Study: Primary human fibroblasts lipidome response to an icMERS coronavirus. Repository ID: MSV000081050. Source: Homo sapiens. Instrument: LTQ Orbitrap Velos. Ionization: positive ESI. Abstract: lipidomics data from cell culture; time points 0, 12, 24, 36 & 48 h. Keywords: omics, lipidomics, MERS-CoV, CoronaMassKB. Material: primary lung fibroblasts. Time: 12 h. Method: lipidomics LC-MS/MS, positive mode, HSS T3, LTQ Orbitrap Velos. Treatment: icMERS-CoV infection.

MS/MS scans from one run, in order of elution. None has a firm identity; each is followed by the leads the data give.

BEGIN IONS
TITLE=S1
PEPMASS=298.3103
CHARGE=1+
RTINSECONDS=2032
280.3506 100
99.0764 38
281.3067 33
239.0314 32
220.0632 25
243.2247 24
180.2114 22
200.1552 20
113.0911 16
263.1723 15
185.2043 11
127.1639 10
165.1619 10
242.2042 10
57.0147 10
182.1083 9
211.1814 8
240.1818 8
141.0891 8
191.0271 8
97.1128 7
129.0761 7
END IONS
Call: Best ion formula, uncertain: C19H40NO+. Some main peaks are unassigned, so the spectrum may be mixed.

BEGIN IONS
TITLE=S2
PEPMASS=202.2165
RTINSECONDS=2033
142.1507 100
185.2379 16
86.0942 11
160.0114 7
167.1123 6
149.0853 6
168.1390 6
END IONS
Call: Best ion formula, uncertain: C12H28NO+. Some main peaks are unassigned, so the spectrum may be mixed.

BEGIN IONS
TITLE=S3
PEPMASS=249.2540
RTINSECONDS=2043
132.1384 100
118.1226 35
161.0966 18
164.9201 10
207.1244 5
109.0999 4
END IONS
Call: Small ions: 132.1384 C7H18NO+, 118.1226 C6H16NO+. No confident formula. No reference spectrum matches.

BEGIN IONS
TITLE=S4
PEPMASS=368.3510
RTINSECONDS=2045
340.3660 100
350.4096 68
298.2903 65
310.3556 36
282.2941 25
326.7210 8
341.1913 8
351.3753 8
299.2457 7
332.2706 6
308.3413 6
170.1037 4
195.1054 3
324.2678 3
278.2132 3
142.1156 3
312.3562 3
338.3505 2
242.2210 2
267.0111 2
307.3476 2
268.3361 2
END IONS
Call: Composition C23H46NO2+; not identified further. A better scan would help confirm this. Some main peaks are unassigned, so the spectrum may be mixed.

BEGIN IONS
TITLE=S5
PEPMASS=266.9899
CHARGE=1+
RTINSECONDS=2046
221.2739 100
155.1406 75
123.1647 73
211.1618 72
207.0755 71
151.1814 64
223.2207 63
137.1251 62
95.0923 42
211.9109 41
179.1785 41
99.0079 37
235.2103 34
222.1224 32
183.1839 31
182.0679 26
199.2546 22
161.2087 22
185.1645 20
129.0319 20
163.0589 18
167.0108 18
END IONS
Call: Likely inorganic or metal-containing ion. A better scan would help confirm this.

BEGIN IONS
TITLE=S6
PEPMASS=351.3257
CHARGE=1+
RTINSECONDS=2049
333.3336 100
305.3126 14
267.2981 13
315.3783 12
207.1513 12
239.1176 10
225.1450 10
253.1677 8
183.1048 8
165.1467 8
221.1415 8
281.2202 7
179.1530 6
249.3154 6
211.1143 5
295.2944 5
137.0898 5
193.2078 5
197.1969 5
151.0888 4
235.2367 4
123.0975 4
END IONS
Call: Composition C23H43O2+; not identified further. A better scan would help confirm this. Some main peaks are unassigned, so the spectrum may be mixed.

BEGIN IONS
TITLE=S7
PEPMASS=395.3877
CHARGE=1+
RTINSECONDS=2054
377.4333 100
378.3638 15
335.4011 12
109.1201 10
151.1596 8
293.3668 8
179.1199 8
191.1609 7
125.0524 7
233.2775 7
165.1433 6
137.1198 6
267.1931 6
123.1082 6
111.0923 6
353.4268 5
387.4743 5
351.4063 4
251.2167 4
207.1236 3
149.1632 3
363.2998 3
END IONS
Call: Composition C26H51O2+; not identified further. A better scan would help confirm this. Some main peaks are unassigned, so the spectrum may be mixed.

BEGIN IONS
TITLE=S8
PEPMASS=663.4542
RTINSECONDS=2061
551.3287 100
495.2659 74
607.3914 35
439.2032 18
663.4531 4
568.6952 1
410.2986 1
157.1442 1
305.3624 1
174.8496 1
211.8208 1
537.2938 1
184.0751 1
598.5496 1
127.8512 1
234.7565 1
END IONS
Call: Likely Tris(2,4-di-tert-butylphenyl)phosphate, CC(C)(C)c1ccc(OP(=O)(Oc2ccc(C(C)(C)C)cc2C(C)(C)C)Oc2ccc(C(C)(C)C)cc2C(C)(C)C)c(C(C)(C)C)c1 (C42H63O4P, [M+H]+). Likely class: Organic phosphoric acids and derivatives.
Peak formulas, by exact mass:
- 663.4531 = C42H64O4P+ precursor
- 607.3914 = C38H56O4P+ loss of C4H8
- 551.3287 = C34H48O4P+
- 495.2659 = C30H40O4P+
- 439.2032 = C26H32O4P+
Candidates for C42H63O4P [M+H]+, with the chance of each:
- Tris(2,4-di-tert-butylphenyl)phosphate, CC(C)(C)c1ccc(OP(=O)(Oc2ccc(C(C)(C)C)cc2C(C)(C)C)Oc2ccc(C(C)(C)C)cc2C(C)(C)C)c(C(C)(C)C)c1, p=80%
- tris(3,5-ditert-butylphenyl) phosphate, CC(C)(C)c1cc(OP(=O)(Oc2cc(C(C)(C)C)cc(C(C)(C)C)c2)Oc2cc(C(C)(C)C)cc(C(C)(C)C)c2)cc(C(C)(C)C)c1, p=4%
- something else, p=16%

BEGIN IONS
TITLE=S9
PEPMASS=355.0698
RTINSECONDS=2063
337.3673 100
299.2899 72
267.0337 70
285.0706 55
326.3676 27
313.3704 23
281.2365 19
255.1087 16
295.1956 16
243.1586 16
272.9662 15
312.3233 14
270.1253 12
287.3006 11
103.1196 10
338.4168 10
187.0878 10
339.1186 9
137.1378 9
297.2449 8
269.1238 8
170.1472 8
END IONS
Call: Likely siloxane background ion. A better scan would help confirm this.

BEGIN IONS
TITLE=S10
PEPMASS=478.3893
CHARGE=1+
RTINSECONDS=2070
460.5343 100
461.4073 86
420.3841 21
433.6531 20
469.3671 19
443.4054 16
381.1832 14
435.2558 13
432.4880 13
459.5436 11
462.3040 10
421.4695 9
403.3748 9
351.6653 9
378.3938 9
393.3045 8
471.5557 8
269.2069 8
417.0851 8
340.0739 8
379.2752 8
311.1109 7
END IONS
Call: Best ion formula, uncertain: C29H52NO4+. Some main peaks are unassigned, so the spectrum may be mixed.

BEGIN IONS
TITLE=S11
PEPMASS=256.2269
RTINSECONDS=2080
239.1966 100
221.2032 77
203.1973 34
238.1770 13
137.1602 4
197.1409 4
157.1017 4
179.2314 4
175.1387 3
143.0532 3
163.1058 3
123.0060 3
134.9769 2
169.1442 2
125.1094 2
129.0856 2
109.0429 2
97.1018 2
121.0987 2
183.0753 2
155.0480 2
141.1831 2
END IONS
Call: Composition C15H30NO2+; not identified further. A better scan would help confirm this. Some main peaks are unassigned, so the spectrum may be mixed.

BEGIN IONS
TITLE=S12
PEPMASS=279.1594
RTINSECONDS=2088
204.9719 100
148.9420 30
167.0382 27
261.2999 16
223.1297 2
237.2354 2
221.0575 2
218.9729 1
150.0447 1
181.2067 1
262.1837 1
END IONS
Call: Composition C16H23O4+; not identified further. A better scan would help confirm this. Some main peaks are unassigned, so the spectrum may be mixed.

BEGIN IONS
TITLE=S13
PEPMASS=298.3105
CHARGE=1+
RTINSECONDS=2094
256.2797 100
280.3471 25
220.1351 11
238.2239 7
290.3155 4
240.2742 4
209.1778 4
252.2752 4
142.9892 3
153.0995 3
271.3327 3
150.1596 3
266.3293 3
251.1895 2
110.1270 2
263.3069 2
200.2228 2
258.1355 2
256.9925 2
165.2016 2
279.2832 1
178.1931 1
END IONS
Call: Composition C19H40NO+; not identified further. Some main peaks are unassigned, so the spectrum may be mixed.

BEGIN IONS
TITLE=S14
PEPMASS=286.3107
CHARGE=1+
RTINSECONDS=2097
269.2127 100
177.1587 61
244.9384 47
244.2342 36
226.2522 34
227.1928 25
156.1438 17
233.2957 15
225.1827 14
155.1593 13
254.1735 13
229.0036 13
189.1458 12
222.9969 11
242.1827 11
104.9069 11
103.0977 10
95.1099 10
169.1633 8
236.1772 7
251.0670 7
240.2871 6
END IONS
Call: Best ion formula, uncertain: C18H40NO+. Some main peaks are unassigned, so the spectrum may be mixed.

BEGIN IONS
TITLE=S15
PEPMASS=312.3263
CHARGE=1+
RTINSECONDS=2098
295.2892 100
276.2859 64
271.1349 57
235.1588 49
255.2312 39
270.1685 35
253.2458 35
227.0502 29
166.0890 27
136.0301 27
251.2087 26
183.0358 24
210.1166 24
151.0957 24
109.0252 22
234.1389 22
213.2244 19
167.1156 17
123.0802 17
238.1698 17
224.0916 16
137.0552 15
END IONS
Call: Best ion formula, uncertain: C20H42NO+. Some main peaks are unassigned, so the spectrum may be mixed.

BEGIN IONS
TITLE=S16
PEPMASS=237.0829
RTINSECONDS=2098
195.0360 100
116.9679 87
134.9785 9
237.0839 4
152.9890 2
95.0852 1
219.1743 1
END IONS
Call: Likely calcium adduct ion: CaC8H21O3S+.

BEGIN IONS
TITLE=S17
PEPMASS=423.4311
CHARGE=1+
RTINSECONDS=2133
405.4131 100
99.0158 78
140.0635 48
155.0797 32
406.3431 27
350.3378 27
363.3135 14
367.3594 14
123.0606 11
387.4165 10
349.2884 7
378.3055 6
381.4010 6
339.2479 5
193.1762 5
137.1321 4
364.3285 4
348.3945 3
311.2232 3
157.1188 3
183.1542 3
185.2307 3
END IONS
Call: Best ion formula, uncertain: C27H55N2O+. A better scan would help confirm this. Some main peaks are unassigned, so the spectrum may be mixed.

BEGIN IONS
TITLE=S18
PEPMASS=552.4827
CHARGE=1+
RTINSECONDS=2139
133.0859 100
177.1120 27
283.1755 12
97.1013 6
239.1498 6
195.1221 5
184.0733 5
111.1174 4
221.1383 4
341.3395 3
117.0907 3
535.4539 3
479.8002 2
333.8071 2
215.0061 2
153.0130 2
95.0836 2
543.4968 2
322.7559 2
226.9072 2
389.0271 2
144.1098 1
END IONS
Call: Tentatively CCCCCCCCCCCCCCCCCCOCCOCCOCCOCCOCCOCCO or a related isomer (C30H62O7, [M+NH4]+). Likely class: Organooxygen compounds.
Peak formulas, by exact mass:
- 283.1755 = C12H27O7+
- 239.1498 = C10H23O6+
- 195.1221 = C8H19O5+
- 111.1174 = C8H15+
- 97.1013 = C7H13+
Candidates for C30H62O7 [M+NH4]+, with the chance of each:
- CCCCCCCCCCCCCCCCCCOCCOCCOCCOCCOCCOCCO, p=34%
- something else, p=66%

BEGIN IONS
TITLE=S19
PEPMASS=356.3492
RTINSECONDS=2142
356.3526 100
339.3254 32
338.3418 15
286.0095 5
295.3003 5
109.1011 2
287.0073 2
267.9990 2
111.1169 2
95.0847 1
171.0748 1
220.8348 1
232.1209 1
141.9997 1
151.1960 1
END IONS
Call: Small ions: 111.1169 C8H15+, 109.1011 C8H13+. No confident formula. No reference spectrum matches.

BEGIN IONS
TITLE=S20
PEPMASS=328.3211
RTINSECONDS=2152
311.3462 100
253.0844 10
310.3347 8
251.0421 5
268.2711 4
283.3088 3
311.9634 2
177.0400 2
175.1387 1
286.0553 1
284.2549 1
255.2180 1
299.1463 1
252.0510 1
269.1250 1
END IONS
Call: Composition C20H42NO2+; not identified further. Some main peaks are unassigned, so the spectrum may be mixed.

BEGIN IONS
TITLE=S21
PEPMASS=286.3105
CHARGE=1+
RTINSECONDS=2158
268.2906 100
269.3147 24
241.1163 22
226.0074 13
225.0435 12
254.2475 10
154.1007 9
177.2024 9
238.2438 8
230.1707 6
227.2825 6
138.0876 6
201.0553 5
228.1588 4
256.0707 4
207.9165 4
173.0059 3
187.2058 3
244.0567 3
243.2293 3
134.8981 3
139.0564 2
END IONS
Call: Best ion formula, uncertain: C18H40NO+. Some main peaks are unassigned, so the spectrum may be mixed.

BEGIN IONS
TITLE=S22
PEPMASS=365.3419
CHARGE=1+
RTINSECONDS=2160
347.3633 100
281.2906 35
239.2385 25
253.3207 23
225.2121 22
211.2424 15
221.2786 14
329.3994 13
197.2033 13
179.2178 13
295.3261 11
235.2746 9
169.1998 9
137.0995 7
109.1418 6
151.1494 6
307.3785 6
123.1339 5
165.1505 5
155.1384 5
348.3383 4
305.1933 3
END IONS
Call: Best ion formula, uncertain: C24H45O2+. A better scan would help confirm this. Some main peaks are unassigned, so the spectrum may be mixed.
